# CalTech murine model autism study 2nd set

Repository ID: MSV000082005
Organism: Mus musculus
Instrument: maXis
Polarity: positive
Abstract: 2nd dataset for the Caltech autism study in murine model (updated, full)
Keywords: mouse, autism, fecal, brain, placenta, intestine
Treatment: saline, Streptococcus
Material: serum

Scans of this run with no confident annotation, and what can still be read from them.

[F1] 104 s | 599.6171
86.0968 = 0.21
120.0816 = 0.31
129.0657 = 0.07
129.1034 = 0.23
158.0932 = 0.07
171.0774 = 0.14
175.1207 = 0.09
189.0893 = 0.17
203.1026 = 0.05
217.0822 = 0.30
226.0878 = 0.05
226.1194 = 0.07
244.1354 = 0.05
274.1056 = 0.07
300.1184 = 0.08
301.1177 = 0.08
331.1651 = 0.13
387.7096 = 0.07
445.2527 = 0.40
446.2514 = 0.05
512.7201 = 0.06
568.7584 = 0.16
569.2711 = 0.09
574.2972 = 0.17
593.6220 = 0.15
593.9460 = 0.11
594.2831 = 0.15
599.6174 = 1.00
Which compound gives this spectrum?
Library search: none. No confident formula.

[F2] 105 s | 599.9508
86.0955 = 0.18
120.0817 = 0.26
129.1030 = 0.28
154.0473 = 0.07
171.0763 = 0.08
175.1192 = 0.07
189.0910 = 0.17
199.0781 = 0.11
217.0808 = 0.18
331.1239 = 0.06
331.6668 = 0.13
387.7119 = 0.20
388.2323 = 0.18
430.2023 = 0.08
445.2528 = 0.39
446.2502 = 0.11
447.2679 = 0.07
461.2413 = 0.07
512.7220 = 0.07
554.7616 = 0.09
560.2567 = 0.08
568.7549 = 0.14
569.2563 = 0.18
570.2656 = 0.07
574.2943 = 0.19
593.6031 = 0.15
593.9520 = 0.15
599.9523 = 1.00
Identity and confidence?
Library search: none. No confident formula.

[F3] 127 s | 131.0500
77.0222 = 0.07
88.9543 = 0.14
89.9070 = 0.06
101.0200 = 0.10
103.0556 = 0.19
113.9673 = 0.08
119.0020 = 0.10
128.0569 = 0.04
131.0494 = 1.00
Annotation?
Best ion formula, uncertain: C9H7O+. Possibly formed in the source.

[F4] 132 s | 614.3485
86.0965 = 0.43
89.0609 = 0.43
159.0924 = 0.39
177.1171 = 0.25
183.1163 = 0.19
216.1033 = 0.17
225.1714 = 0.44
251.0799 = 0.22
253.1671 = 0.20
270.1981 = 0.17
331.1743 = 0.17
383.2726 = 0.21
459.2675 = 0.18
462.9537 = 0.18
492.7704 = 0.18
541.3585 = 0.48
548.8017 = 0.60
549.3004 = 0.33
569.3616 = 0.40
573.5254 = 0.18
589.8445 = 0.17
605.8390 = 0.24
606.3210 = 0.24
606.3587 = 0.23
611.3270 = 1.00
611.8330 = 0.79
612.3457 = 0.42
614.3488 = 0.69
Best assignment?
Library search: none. No confident formula.

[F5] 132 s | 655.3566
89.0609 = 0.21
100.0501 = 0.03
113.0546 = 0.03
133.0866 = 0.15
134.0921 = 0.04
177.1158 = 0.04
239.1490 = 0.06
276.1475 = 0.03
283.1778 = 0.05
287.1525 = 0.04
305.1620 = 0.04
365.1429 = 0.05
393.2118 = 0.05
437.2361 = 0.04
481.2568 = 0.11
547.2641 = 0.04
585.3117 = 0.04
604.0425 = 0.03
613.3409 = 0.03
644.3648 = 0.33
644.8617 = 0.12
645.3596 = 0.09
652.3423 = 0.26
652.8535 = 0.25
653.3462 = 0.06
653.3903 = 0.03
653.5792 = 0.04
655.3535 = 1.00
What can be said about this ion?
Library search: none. No confident formula.

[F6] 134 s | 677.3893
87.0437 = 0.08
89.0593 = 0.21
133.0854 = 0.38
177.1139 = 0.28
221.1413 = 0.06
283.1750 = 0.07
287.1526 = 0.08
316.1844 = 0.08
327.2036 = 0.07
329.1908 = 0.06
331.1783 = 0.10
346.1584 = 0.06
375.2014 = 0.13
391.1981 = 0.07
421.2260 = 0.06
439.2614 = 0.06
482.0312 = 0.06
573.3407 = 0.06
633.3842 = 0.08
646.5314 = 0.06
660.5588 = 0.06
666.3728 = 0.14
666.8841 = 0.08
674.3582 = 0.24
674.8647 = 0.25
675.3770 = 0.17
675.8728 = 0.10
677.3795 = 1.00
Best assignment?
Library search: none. No confident formula.

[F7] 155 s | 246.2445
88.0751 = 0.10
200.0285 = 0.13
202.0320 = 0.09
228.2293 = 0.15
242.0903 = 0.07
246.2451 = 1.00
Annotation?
Best ion formula, uncertain: C14H32NO2+.

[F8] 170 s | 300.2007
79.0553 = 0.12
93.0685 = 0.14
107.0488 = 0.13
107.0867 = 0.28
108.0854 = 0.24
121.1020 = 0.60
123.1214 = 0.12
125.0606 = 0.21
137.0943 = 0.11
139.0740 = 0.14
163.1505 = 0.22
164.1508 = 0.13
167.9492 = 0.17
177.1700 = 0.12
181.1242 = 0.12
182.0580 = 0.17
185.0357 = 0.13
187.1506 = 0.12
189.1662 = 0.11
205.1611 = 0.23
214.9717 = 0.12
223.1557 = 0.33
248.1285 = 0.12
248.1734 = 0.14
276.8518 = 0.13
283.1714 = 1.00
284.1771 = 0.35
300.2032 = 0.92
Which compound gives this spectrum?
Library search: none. No confident formula.

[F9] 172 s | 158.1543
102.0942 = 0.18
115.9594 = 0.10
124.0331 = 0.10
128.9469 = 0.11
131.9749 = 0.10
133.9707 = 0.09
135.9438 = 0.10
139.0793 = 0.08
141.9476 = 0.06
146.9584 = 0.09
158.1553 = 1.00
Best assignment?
Best ion formula, uncertain: C9H20NO+. This scan alone may not settle the call.

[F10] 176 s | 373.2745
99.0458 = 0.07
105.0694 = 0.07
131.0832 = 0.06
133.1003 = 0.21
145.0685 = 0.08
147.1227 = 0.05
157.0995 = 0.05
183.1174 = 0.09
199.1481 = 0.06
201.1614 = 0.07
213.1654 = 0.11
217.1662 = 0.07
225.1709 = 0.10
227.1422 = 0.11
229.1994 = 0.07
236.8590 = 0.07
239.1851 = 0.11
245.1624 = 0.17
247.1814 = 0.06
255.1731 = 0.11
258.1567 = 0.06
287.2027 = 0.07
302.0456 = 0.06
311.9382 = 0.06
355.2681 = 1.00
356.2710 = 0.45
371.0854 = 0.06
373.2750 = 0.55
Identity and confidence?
Ion formula C24H37O3+; adduct and structure open.

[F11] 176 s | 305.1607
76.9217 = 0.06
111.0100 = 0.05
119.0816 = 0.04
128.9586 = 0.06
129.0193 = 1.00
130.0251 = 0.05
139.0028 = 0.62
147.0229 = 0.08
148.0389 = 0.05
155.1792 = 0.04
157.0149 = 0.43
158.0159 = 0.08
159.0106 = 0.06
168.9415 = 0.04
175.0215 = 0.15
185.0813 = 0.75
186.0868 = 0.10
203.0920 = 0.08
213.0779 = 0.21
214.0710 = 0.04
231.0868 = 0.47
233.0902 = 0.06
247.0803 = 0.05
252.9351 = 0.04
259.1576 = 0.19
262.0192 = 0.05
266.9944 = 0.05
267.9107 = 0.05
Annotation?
[M+H]+ of C14H24O7; best candidate, uncertain: 1,3-Dibutyl citrate, CCCCOC(=O)CC(O)(CC(=O)OCCCC)C(=O)O. Class: Carboxylic acids and derivatives. Estimated probability 0.51.
Peaks:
- 129.0193 C5H5O4+
- 185.0813 C9H13O4+
- 203.0920 C9H15O5+
- 231.0868 C10H15O6+ loss of C4H10O
- 247.0803 C10H15O7+ loss of C4H10
Ranked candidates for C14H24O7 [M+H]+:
- 1,3-Dibutyl citrate, CCCCOC(=O)CC(O)(CC(=O)OCCCC)C(=O)O 0.51
- 5-butoxy-3-butoxycarbonyl-3-hydroxy-5-oxopentanoic acid, CCCCOC(=O)CC(O)(CC(=O)O)C(=O)OCCCC 0.04
- other 0.45

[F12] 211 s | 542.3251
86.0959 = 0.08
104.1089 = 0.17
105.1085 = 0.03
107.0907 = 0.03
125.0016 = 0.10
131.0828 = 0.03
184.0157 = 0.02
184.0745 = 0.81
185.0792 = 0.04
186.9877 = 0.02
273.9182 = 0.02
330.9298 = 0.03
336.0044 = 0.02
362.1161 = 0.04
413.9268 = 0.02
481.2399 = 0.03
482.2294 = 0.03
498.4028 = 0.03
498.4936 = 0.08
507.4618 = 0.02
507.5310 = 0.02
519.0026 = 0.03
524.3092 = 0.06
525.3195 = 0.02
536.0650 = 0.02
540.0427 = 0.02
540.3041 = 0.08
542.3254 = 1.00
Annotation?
Tentatively the lipid LPC 20:5 (C28H48NO7P, [M+H]+). This scan alone may not settle the call. Estimated probability 0.50.
Peaks:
- 86.0959 C5H12N+
- 184.0745 C5H15NO4P+
- 542.3254 C28H49NO7P+ precursor

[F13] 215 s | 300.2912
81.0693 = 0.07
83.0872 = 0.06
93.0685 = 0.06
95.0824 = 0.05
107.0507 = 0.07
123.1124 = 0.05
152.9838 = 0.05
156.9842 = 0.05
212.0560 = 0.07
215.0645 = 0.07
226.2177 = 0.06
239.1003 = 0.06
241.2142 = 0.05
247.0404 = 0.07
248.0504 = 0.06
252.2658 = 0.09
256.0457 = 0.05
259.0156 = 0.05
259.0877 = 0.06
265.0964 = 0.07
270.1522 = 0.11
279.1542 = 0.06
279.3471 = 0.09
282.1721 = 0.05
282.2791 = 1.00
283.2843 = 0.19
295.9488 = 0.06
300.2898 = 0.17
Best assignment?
C18H38NO2+; most likely C18H37NO2 as [M+H]+. No structure assigned. Estimated probability 0.73.
Peaks:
- 81.0693 C6H9+
- 226.2177 C14H28NO+ loss of C4H10O
- 282.2791 C18H36NO+ loss of H2O
- 300.2898 C18H38NO2+ precursor

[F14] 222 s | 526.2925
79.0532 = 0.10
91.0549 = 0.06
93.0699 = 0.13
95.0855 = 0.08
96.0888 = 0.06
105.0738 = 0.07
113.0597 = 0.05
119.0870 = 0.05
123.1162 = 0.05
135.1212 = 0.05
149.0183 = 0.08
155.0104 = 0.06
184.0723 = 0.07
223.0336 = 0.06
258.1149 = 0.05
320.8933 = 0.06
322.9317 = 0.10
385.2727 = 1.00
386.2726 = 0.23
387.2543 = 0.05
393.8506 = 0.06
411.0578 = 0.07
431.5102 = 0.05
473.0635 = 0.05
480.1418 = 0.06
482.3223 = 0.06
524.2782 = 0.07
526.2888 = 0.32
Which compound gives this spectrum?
Ion formula C27H45NO7P+; adduct and structure open.

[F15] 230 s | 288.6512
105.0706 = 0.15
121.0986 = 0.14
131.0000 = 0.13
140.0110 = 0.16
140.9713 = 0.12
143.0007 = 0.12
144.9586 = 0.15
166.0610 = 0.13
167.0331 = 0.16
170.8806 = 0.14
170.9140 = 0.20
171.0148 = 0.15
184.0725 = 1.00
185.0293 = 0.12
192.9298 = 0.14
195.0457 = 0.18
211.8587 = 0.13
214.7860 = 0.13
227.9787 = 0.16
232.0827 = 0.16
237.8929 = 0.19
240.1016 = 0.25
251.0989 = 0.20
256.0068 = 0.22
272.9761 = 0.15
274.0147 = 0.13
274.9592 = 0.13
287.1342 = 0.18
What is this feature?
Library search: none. No confident formula.

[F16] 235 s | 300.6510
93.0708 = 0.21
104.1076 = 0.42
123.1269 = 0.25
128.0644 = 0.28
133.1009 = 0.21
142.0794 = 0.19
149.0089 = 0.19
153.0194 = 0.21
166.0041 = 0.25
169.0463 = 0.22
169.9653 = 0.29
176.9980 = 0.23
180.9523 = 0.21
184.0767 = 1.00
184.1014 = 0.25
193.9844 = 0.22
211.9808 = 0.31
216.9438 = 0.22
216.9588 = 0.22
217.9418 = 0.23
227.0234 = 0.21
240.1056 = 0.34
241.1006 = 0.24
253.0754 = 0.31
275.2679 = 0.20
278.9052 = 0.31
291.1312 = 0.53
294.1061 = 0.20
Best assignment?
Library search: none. No confident formula.

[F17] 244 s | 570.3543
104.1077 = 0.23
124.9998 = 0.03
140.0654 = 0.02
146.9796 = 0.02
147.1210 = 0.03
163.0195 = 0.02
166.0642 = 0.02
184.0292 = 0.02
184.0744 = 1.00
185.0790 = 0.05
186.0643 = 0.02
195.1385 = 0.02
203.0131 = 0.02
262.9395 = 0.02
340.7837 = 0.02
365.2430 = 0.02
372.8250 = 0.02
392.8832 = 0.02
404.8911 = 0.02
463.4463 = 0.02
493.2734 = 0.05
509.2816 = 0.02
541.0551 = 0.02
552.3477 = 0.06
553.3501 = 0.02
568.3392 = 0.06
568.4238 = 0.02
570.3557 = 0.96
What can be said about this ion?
C30H53NO7P+; most likely C30H52NO7P as [M+H]+. No structure assigned. Class: Glycerophospholipids. Estimated probability 0.90.
Peaks:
- 104.1077 C5H14NO+
- 184.0744 C5H15NO4P+
- 493.2734 C27H42O6P+ loss of C3H11NO
- 552.3477 C30H51NO6P+ loss of H2O
- 570.3557 C30H53NO7P+ precursor

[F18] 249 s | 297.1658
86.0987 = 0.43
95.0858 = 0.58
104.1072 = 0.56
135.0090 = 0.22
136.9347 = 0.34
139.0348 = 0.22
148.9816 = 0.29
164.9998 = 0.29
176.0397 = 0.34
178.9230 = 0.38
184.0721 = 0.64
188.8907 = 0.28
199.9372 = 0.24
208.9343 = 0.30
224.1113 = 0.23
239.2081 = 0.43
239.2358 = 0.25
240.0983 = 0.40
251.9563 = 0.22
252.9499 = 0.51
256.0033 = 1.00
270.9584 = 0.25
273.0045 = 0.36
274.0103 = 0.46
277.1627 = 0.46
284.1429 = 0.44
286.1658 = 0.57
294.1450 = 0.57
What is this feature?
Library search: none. No confident formula.

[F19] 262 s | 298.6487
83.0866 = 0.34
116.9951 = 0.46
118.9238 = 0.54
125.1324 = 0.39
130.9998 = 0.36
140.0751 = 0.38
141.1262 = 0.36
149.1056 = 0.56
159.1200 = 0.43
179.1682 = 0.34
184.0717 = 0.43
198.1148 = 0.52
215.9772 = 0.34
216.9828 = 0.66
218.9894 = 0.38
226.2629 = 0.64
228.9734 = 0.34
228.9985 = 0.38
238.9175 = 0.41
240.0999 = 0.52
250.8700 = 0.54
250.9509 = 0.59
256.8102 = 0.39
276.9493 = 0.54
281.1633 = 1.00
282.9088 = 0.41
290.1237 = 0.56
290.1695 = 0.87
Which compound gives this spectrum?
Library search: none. No confident formula.
